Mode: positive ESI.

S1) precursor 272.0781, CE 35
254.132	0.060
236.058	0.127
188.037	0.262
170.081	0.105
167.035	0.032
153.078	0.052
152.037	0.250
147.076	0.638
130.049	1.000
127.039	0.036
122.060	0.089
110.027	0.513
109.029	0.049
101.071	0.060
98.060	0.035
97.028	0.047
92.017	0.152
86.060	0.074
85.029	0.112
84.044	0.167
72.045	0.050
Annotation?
Losses from the precursor: 2 H2O to 236.058, C6H10O5 to 110.027, C6H12O6 to 92.017. By mass alone: 170.081 C8H12NO3+, 130.049 C5H8NO3+, 101.071 C4H9N2O+, 86.060 C4H8NO+, 85.029 C4H5O2+, 84.044 C4H6NO+. Retention 450 s.

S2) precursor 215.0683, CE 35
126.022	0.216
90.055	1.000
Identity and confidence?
Ranked ion formulas (unconfirmed): C5H15N2O5S+ 0.53. Top candidate: [M+H]+ of C5H14N2O5S. If C5H15N2O5S+: fragments: 126.022 C2H8NO3S+, 90.055 C3H8NO2+. Retention 453 s.

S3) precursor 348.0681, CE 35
136.061	1.000 C5H6N5+ protonated adenine
97.028	0.068 C5H5O2+
Best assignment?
[M+H]+ of C10H14N5O7P, probably adenosine 5'-monophosphate, Nc1ncnc2c1ncn2C1OC(COP(=O)(O)O)C(O)C1O. Retention 459 s.
Ranked candidates for C10H14N5O7P [M+H]+: adenosine 5'-monophosphate, Nc1ncnc2c1ncn2C1OC(COP(=O)(O)O)C(O)C1O 78% | 2'-Adenylic acid, Nc1ncnc2c1ncn2C1OC(CO)C(O)C1OP(=O)(O)O 4% | other 18%

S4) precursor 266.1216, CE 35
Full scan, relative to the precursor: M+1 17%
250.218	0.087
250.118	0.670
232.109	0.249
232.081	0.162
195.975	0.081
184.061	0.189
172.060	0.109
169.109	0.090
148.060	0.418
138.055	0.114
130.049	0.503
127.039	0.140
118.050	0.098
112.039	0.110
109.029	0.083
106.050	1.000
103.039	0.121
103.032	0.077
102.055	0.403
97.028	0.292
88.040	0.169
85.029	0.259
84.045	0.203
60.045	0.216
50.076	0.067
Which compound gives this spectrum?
By mass alone: 138.055 C7H8NO2+, 130.049 C5H8NO3+, 118.050 C4H8NO3+, 112.039 C5H6NO2+, 106.050 C3H8NO3+, 103.039 C4H7O3+, 102.055 C4H8NO2+, 97.028 C5H5O2+, 88.040 C3H6NO2+, 85.029 C4H5O2+, 84.045 C4H6NO+, 60.045 C2H6NO+. Retention 459 s.

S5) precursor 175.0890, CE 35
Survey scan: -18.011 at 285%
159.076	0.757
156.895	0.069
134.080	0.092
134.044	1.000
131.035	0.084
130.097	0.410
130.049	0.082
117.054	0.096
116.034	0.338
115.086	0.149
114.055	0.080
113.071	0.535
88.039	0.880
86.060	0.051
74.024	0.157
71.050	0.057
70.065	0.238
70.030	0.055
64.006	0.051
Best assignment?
By mass alone: 115.086 C5H11N2O+, 113.071 C5H9N2O+, 86.060 C4H8NO+, 71.050 C4H7O+, 70.065 C4H8N+. Retention 468 s.

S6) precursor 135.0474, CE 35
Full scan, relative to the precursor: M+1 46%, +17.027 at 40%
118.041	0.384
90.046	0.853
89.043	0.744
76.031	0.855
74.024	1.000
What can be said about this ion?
Ion formula C4H8NO4+; adduct and structure open. The selected precursor is its M+1 isotope peak. Retention 480 s.

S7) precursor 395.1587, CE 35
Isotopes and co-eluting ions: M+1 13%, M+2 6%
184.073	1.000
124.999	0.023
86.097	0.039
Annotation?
Ranked ion formulas (unconfirmed): C14H29N4O5P2+ 0.38. Retention 480 s.

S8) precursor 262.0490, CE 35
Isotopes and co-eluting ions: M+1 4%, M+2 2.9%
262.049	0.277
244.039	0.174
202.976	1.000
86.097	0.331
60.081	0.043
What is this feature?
Losses from the precursor: H2O to 244.039, C3H9N to 202.976. By mass alone: 86.097 C5H12N+. Ranked ion formulas (unconfirmed): C6H17NO6PS+ 0.29; C11H13NNaO3S+ 0.26; C10H14Cl2N3O+ 0.13. Retention 492 s.

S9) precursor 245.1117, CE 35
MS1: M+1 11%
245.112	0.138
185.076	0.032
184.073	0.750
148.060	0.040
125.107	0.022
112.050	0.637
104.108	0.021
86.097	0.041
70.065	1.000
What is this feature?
By mass alone: 112.050 C4H6N3O+, 70.065 C4H8N+. Retention 492 s.

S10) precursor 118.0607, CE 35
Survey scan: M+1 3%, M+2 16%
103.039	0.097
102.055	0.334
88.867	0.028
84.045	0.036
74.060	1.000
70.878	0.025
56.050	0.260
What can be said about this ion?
C3H8N3O2+; most likely C3H7N3O2 as [M+H]+. No structure assigned. Retention 498 s.

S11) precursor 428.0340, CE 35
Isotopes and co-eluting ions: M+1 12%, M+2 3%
348.069	0.029
136.061	1.000 C5H6N5+
97.028	0.033
Best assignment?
[M+H]+ of C10H15N5O10P2; best candidate, uncertain: Adenosine 5'-diphosphate, Nc1ncnc2c1ncn2C1OC(COP(=O)(O)OP(=O)(O)O)C(O)C1O. Class: Purine nucleotides. Retention 514 s.
Ranked candidates for C10H15N5O10P2 [M+H]+: Adenosine 5'-diphosphate, Nc1ncnc2c1ncn2C1OC(COP(=O)(O)OP(=O)(O)O)C(O)C1O 69% | Adenosine 3',5'-diphosphate, Nc1ncnc2c1ncn2C1OC(COP(=O)(O)O)C(OP(=O)(O)O)C1O 5% | other 26%

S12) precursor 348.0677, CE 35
138.946	0.041
136.061	1.000
97.029	0.049 C5H5O2+
82.896	0.046
Identity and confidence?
C10H15N5O7P+; most likely C10H14N5O7P as [M+H]+. No structure assigned. Retention 520 s.
Ranked candidates for C10H14N5O7P [M+H]+: adenosine 5'-monophosphate, Nc1ncnc2c1ncn2C1OC(COP(=O)(O)O)C(O)C1O 44% | 2'-Adenylic acid, Nc1ncnc2c1ncn2C1OC(CO)C(O)C1OP(=O)(O)O 5% | Alpha-adenosine monophosphate, Nc1ncnc2ncn(C3OC(COP(=O)(O)O)C(O)C3O)c12 3% | other 48%

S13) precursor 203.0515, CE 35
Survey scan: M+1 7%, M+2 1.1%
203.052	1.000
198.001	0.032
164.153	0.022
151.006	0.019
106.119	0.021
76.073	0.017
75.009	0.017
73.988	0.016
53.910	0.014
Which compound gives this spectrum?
Ion formula probably C6H12NaO6+. Another ion of the same compound would help confirm this. Retention 539 s.

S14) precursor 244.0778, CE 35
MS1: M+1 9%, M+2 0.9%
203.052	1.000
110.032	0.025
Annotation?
Ranked ion formulas (unconfirmed): C14H14NOS+ 0.66; C8H15NNaO6+ 0.08. Top candidate: [M+H]+ of C14H13NOS. Retention 543 s.

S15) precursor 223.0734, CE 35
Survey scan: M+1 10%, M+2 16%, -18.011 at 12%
153.943	0.049
149.022	0.380
134.027	1.000 C4H8NO2S+ loss of C3H7NO2
94.014	0.049 CH4NO4+ loss of C6H11NS
88.022	0.303 C3H6NS+ loss of C4H9NO4
69.069	0.042 C5H9+ loss of C2H6N2O4S
What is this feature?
[M+H]+ of C7H14N2O4S, probably Cystathionine, NC(CCSCC(N)C(=O)O)C(=O)O. Retention 549 s.
Ranked candidates for C7H14N2O4S [M+H]+: Cystathionine, NC(CCSCC(N)C(=O)O)C(=O)O 85% | other 15%

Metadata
Source: Mus musculus
Mass spectrometer: Thermo Q Exactive Orbitrap
Study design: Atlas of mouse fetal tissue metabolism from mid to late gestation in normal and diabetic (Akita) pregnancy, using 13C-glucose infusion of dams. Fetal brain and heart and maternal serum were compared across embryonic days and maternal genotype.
Time: embryonic day 15
Genotype: Akita diabetic dam
Material: fetal brain
Health: diabetic pregnancy (hyperglycemic)
Treatment: 13C-glucose infusion of dam for 3 hours
Dataset: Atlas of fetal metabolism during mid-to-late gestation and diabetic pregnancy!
